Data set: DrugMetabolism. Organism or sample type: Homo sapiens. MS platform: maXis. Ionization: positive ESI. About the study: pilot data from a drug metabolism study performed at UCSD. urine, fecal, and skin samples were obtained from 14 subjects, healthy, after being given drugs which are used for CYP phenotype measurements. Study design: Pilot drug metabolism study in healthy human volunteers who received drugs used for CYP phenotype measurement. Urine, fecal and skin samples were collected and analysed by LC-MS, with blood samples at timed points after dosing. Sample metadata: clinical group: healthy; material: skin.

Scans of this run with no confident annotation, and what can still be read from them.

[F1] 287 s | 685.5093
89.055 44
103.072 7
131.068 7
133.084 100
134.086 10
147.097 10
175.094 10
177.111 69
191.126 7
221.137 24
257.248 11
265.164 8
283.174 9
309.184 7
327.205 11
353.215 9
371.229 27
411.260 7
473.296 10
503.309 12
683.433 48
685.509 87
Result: C35H73O12+; most likely C35H72O12 as [M+H]+. No structure assigned.
Peak assignments: 177.111 = C8H17O4+; 191.126 = C9H19O4+; 221.137 = C10H21O5+; 257.248 = C16H33O2+; 265.164 = C12H25O6+; 283.174 = C12H27O7+; 309.184 = C21H25O2+; 353.215 = C16H33O8+; 371.229 = C16H35O9+; 411.260 = C19H39O9+; 473.296 = C21H45O11+; 503.309 = C22H47O12+; 685.509 = C35H73O12+ (precursor)

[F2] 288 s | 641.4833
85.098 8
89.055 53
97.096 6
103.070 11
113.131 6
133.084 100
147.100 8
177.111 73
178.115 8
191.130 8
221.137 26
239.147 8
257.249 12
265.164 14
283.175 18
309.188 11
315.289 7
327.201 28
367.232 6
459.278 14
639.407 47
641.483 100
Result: C33H69O11+; most likely C33H68O11 as [M+H]+. No structure assigned.

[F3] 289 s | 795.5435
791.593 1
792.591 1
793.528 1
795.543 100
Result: Tentative composition C39H80NaO14+. Another ion of the same compound would help confirm this.

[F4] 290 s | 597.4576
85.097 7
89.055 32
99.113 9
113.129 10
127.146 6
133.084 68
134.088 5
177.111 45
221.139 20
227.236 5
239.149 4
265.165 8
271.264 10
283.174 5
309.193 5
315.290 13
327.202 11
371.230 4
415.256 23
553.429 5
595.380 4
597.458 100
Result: C31H65O10+; most likely C31H64O10 as [M+H]+. No structure assigned.
Chance of each structure for C31H64O10 [M+H]+: CCCCCCCCCCCCCOCCOCCOCCOCCOCCOCCOCCOCCOCCO 35%; CCCCCCCCCCC(C)COCCOCCOCCOCCOCCOCCOCCOCCOCCO 4%; CC(C)CCCCCCCCCCOCCOCCOCCOCCOCCOCCOCCOCCOCCO 4%; CCCCCCCC(CCCCC)OCCOCCOCCOCCOCCOCCOCCOCCOCCO 3%; none of these 54%
Peak assignments: 127.146 = C9H19+; 177.111 = C8H17O4+; 221.139 = C10H21O5+; 227.236 = C15H31O+; 239.149 = C10H23O6+; 265.165 = C12H25O6+; 271.264 = C17H35O2+; 283.174 = C12H27O7+; 315.290 = C19H39O3+; 327.202 = C14H31O8+; 371.230 = C16H35O9+; 415.256 = C18H39O10+; 553.429 = C29H61O9+ (C2H4O lost); 597.458 = C31H65O10+ (precursor)

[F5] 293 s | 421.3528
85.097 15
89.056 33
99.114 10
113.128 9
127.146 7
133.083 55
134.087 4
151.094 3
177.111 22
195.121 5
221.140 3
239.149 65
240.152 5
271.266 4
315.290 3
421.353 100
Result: The ion is C23H49O6+. A better scan would help confirm this.

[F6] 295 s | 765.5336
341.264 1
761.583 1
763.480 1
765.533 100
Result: Tentative composition C42H79NaO8P+. Another ion of the same compound would help confirm this.

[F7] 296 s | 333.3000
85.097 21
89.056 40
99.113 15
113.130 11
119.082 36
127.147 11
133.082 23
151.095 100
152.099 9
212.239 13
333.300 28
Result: [M+H]+ of C19H40O4; a weak lead is 2-[2-(2-tridecoxyethoxy)ethoxy]ethanol, CCCCCCCCCCCCCOCCOCCOCCO or something close to it.

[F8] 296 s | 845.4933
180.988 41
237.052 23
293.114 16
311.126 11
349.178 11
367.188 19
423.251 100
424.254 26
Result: Tentative composition C40H79O14P2+.
Peak assignments: 180.988 = C4H6O6P+

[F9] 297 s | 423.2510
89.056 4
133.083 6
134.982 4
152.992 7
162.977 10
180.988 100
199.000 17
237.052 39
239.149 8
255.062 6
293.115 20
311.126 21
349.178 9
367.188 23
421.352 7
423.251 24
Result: Likely dibutyl 2-dibutoxyphosphorylbutanedioate, CCCCOC(=O)CC(C(=O)OCCCC)P(=O)(OCCCC)OCCCC (C20H39O7P, [M+H]+).
Chance of each structure for C20H39O7P [M+H]+: dibutyl 2-dibutoxyphosphorylbutanedioate, CCCCOC(=O)CC(C(=O)OCCCC)P(=O)(OCCCC)OCCCC 76%; none of these 24%
Peak assignments: 162.977 = C4H4O5P+; 180.988 = C4H6O6P+; 199.000 = C4H8O7P+; 237.052 = C8H14O6P+; 255.062 = C8H16O7P+; 293.115 = C12H22O6P+; 311.126 = C12H24O7P+; 349.178 = C16H30O6P+ (C4H10O lost); 367.188 = C16H32O7P+ (C4H8 lost); 423.251 = C20H40O7P+ (precursor)

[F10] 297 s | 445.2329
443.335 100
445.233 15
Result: Tentative composition C20H39NaO7P+. A better scan would help confirm this. Much of the strong signal is not assigned to this ion.

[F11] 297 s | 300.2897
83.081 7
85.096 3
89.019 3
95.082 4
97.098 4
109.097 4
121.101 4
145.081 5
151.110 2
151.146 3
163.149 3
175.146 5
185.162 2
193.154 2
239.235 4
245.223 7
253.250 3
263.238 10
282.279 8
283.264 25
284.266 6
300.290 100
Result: [M+H]+ of C18H37NO2; a weak lead is Palmitoylethanolamide, CCCCCCCCCCCCCCCC(=O)NCCO or something close to it.

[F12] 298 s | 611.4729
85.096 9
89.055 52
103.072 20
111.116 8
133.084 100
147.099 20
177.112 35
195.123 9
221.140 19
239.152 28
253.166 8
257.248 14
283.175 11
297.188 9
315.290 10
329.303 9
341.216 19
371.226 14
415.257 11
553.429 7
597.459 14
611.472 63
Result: Tentative composition C32H67O10+.
Chance of each structure for C32H66O10 [M+H]+: CCCCCCCCCCCCCCOCCOCCOCCOCCOCCOCCOCCOCCOCCO 38%; CC(C)(C)OCCCCCCCCCCCCOCCOCCOCCOCCOCCOCCOCCOCCO 7%; CCCCCCCCCCCCOCCCCOCCOCCOCCOCCOCCOCCOCCOCCO 4%; none of these 51%
Peak assignments: 111.116 = C8H15+; 147.099 = C7H15O3+; 177.112 = C8H17O4+; 195.123 = C8H19O5+; 221.140 = C10H21O5+; 257.248 = C16H33O2+; 283.175 = C12H27O7+; 297.188 = C13H29O7+; 315.290 = C19H39O3+; 329.303 = C20H41O3+; 341.216 = C15H33O8+; 371.226 = C16H35O9+; 553.429 = C29H61O9+ (C3H6O lost); 597.459 = C31H65O10+ (CH2 lost); 611.472 = C32H67O10+ (precursor)

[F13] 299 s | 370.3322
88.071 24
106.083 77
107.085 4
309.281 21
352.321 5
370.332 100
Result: The ion is C22H44NO3+. A better scan would help confirm this.

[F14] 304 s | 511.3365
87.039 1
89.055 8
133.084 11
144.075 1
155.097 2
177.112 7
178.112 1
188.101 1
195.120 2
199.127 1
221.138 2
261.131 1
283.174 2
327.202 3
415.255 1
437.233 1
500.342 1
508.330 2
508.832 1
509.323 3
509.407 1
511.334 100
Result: Tentative composition C30H48NaO5+. Another ion of the same compound would help confirm this.

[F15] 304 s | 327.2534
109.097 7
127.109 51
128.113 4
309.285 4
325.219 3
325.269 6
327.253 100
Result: Tentative composition C19H35O4+. A better scan would help confirm this.

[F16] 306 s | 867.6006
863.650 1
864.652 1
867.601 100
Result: Tentative composition C43H88NaO15+. Another ion of the same compound would help confirm this.

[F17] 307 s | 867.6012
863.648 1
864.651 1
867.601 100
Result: Tentative composition C43H88NaO15+. Another ion of the same compound would help confirm this.

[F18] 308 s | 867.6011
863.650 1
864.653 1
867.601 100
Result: Tentative composition C43H88NaO15+. Another ion of the same compound would help confirm this.

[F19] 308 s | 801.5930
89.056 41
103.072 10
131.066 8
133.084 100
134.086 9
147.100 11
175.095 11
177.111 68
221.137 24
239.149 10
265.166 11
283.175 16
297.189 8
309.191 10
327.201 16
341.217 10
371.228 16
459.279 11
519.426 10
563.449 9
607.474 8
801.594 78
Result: Tentative composition C41H85O14+.
Chance of each structure for C41H84O14 [M+H]+: CCCCCCCCCCCCCCCOCCOCCOCCOCCOCCOCCOCCOCCOCCOCCOCCOCCOCCO 10%; CCCCCCCCCCCCOCC(C)OCC(C)OCC(C)OCCOCCOCCOCCOCCOCCOCCOCCOCCOCCO (in silico) 4%; none of these 86%
Peak assignments: 147.100 = C7H15O3+; 175.095 = C8H15O4+; 177.111 = C8H17O4+; 221.137 = C10H21O5+; 239.149 = C10H23O6+; 265.166 = C12H25O6+; 283.175 = C12H27O7+; 297.189 = C13H29O7+; 309.191 = C14H29O7+; 327.201 = C14H31O8+; 341.217 = C15H33O8+; 371.228 = C16H35O9+; 459.279 = C20H43O11+; 519.426 = C29H59O7+; 563.449 = C31H63O8+; 607.474 = C33H67O9+; 801.594 = C41H85O14+ (precursor)

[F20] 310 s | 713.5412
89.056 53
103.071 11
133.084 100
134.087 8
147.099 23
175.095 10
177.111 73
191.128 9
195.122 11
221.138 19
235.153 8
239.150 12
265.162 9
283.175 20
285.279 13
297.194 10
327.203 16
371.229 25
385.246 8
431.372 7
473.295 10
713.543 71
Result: Tentative composition C37H77O12+.
Peak assignments: 147.099 = C7H15O3+; 175.095 = C8H15O4+; 177.111 = C8H17O4+; 191.128 = C9H19O4+; 195.122 = C8H19O5+; 221.138 = C10H21O5+; 235.153 = C11H23O5+; 239.150 = C10H23O6+; 265.162 = C12H25O6+; 283.175 = C12H27O7+; 285.279 = C18H37O2+; 327.203 = C14H31O8+; 371.229 = C16H35O9+; 431.372 = C25H51O5+; 473.295 = C21H45O11+; 713.543 = C37H77O12+ (precursor)

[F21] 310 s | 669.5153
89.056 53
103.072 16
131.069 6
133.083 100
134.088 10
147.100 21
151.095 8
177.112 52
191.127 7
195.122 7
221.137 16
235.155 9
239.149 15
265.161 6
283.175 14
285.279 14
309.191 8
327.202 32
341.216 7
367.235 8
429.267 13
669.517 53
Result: Tentative composition C35H73O11+.
Peak assignments: 131.069 = C6H11O3+; 147.100 = C7H15O3+; 151.095 = C6H15O4+; 177.112 = C8H17O4+; 191.127 = C9H19O4+; 195.122 = C8H19O5+; 221.137 = C10H21O5+; 235.155 = C11H23O5+; 239.149 = C10H23O6+; 265.161 = C12H25O6+; 283.175 = C12H27O7+; 285.279 = C18H37O2+; 309.191 = C14H29O7+; 327.202 = C14H31O8+; 341.216 = C15H33O8+; 367.235 = C17H35O8+; 429.267 = C19H41O10+; 669.517 = C35H73O11+ (precursor)

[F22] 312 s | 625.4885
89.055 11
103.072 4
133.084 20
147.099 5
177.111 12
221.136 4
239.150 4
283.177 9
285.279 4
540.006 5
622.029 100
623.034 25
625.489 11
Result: Tentative composition C33H69O10+. Much of the strong signal is not assigned to this ion.
